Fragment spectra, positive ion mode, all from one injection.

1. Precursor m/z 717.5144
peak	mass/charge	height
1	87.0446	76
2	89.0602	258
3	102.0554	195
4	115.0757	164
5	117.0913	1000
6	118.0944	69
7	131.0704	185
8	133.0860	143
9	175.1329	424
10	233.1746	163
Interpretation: Fragments with one fitting formula: 131.0704 C6H11O3+, 117.0913 C6H13O2+, 115.0757 C6H11O2+, 102.0554 C4H8NO2+, 89.0602 C4H9O2+, 87.0446 C4H7O2+. Commonly read as 89.0602 (polyethylene glycol unit), though other structures fit. Observed at 4.8 min.

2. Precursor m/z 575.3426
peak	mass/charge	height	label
1	83.0861	195	C6H11+
2	97.1016	606	C7H13+
3	125.0962	967	C8H13O+
4	171.1014	227	C9H15O3+
5	189.1120	1000	C9H17O4+
6	227.1275	849	C12H19O4+
7	245.1381	219	C12H21O5+
8	369.2268	367	C20H33O6+
9	387.2373	434	C20H35O7+ (C9H16O4 lost)
10	415.2322	224	C21H35O8+ (C8H16O3 lost)
Interpretation: Tentative composition C29H51O11+. Observed at 4.8 min.

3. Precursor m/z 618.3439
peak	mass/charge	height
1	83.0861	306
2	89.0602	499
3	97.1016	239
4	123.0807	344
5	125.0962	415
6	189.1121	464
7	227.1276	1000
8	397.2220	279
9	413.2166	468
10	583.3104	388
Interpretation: Fragments with one fitting formula: 125.0962 C8H13O+, 123.0807 C8H11O+, 97.1016 C7H13+, 89.0602 C4H9O2+, 83.0861 C6H11+. Commonly read as 89.0602 (polyethylene glycol unit), though other structures fit. Observed at 4.8 min.

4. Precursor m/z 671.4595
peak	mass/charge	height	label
1	89.0602	108	C4H9O2+
2	101.0601	42	C5H9O2+
3	103.0758	171	C5H11O2+
4	115.0757	52	C6H11O2+
5	117.0913	221	C6H13O2+
6	131.0704	1000	C6H11O3+
7	132.0737	69
8	133.0859	54
9	175.1329	63	C9H19O3+
10	189.1123	48	C9H17O4+
Interpretation: Tentative composition C33H67O13+. This ion alone may not settle the call. Observed at 4.8 min.

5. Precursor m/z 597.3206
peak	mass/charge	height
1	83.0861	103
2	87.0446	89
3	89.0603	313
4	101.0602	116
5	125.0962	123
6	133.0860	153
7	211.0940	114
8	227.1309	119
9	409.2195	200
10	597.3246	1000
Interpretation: Fragments with one fitting formula: 125.0962 C8H13O+, 101.0602 C5H9O2+, 89.0603 C4H9O2+, 87.0446 C4H7O2+, 83.0861 C6H11+. Commonly read as 89.0603 (polyethylene glycol unit), though other structures fit. Observed at 4.8 min.

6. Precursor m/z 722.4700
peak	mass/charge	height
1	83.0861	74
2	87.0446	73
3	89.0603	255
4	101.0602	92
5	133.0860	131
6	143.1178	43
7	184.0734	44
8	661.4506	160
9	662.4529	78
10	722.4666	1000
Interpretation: Fragments with one fitting formula: 143.1178 C7H15N2O+, 101.0602 C5H9O2+, 89.0603 C4H9O2+, 87.0446 C4H7O2+, 83.0861 C6H11+. Commonly read as 89.0603 (polyethylene glycol unit), though other structures fit. Observed at 4.8 min.

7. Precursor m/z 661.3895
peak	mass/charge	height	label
1	83.0861	881	C6H11+
2	89.0603	729	C4H9O2+
3	101.0602	353	C5H9O2+
4	111.0444	504	C6H7O2+
5	129.0548	676	C6H9O3+
6	143.1179	673	C7H15N2O+
7	147.0652	557	C6H11O4+
8	211.1327	527	C12H19O3+
9	229.1434	1000	C12H21O4+
10	397.2332	389	C20H33N2O6+
Interpretation: Tentative composition C32H57N2O12+. This ion alone may not settle the call. Observed at 4.8 min.

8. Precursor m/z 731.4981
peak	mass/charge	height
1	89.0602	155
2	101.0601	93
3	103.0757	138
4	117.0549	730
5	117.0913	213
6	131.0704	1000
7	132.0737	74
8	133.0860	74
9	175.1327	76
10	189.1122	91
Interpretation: Fragments with one fitting formula: 131.0704 C6H11O3+, 117.0913 C6H13O2+, 117.0549 C5H9O3+, 103.0757 C5H11O2+, 101.0601 C5H9O2+, 89.0602 C4H9O2+. Commonly read as 89.0602 (polyethylene glycol unit), though other structures fit. Observed at 4.8 min.

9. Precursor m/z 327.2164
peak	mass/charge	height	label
1	81.0705	496	C6H9+
2	83.0861	298	C6H11+
3	95.0860	489	C7H11+
4	101.0601	907	C5H9O2+
5	109.1015	296	C8H13+
6	111.0444	1000	C6H7O2+
7	121.1014	347	C9H13+
8	129.0548	639	C6H9O3+ (C12H22O2 lost)
9	147.0653	281	C6H11O4+ (C12H20O lost)
10	163.1481	394	C12H19+ (C6H12O5 lost)
Interpretation: Tentative composition C18H31O5+. Observed at 4.9 min.

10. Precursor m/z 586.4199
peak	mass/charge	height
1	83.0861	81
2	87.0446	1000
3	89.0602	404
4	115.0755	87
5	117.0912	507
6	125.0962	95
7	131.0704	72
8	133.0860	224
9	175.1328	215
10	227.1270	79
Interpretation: Fragments with one fitting formula: 131.0704 C6H11O3+, 125.0962 C8H13O+, 117.0912 C6H13O2+, 115.0755 C6H11O2+, 89.0602 C4H9O2+, 87.0446 C4H7O2+, 83.0861 C6H11+. Commonly read as 89.0602 (polyethylene glycol unit), though other structures fit. Observed at 4.9 min.

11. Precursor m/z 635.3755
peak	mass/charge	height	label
1	83.0861	750	C6H11+
2	89.0602	1000
3	101.0601	468	C5H9O2+
4	111.0444	599	C6H7O2+
5	129.0547	627	C6H9O3+
6	133.0860	473
7	144.0656	671	C6H10NO3+
8	147.0652	362
9	211.1327	384	C12H19O3+
10	229.1433	423
Interpretation: Tentative composition C35H51N6O3S+. This spectrum alone may not be enough to confirm it. Observed at 4.9 min.
Ranked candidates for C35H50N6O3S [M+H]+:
CC(C)c1nc(CN(C)C(=O)NC(CCN2CCOCC2)C(=O)NC(CCC(N)Cc2ccccc2)Cc2ccccc2)cs1: 47%
other: 53%

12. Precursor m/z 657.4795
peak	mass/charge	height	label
1	83.0861	126	C6H11+
2	87.0446	123	C4H7O2+
3	89.0602	402	C4H9O2+ from *COC(C)CO
4	101.0601	197	C5H9O2+
5	115.0756	282	C6H11O2+
6	117.0912	1000	C6H13O2+
7	125.0963	116	C8H13O+
8	133.0860	234
9	175.1329	307	C9H19O3+
10	227.1273	295	C12H19O4+
Interpretation: Likely PPG (11), CC(O)COC(C)COC(C)COC(C)COC(C)COC(C)COC(C)COC(C)COC(C)COC(C)COC(C)CO (C33H68O12, [M+H]+). Class: Organooxygen compounds. This scan alone may not settle the call. Observed at 4.9 min.
Ranked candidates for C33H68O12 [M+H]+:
PPG (11), CC(O)COC(C)COC(C)COC(C)COC(C)COC(C)COC(C)COC(C)COC(C)COC(C)COC(C)CO: 76%
other: 24%

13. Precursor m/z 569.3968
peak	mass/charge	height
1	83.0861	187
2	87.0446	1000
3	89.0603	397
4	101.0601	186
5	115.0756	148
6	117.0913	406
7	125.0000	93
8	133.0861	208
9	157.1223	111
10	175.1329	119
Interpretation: Fragments with one fitting formula: 157.1223 C9H17O2+, 117.0913 C6H13O2+, 115.0756 C6H11O2+, 101.0601 C5H9O2+, 89.0603 C4H9O2+, 87.0446 C4H7O2+, 83.0861 C6H11+. Commonly read as 89.0603 (polyethylene glycol unit), though other structures fit. Observed at 4.9 min.

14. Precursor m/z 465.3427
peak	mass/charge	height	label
1	81.0705	190	C6H9+
2	97.0652	121	C6H9O+
3	99.0809	501	C6H11O+
4	101.0601	53	C5H9O2+
5	101.0965	116	C6H13O+
6	115.0757	472	C6H11O2+
7	117.0913	221	C6H13O2+
8	157.1224	1000	C9H17O2+
9	158.1257	105
10	175.1330	60	C9H19O3+
Interpretation: C24H49O8+; most likely C24H48O8 as [M+H]+. No structure assigned. Observed at 4.9 min.
Ranked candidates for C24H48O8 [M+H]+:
C=CCOCC(C)OCC(C)OCC(C)OCC(C)OCC(C)OCC(C)OCC(C)O (in silico): 16%
CCC(C)(C)C(=O)OCC(C)OCC(C)OCC(C)OCC(C)OCC(C)OCC(C)O: 3%
other: 81%

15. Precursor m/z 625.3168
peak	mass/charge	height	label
1	89.0602	143	C4H9O2+
2	97.1016	66	C7H13+
3	125.0962	86	C8H13O+
4	133.0860	72
5	189.1120	70	C9H17O4+
6	211.0940	266	C9H16NaO4+
7	227.1273	127	C12H19O4+
8	437.2141	289	C21H34NaO8+ (C9H16O4 lost)
9	438.2178	75
10	625.3187	1000	C30H50NaO12+ (precursor)
Interpretation: Tentative composition C30H50NaO12+. Observed at 4.9 min.

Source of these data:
Organism or sample type: Homo sapiens
MS platform: Q Exactive
Preparation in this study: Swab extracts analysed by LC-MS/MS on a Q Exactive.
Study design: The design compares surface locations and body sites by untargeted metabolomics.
This injection: material: skin swab; area: left
Study: MS Human habitat Group 3
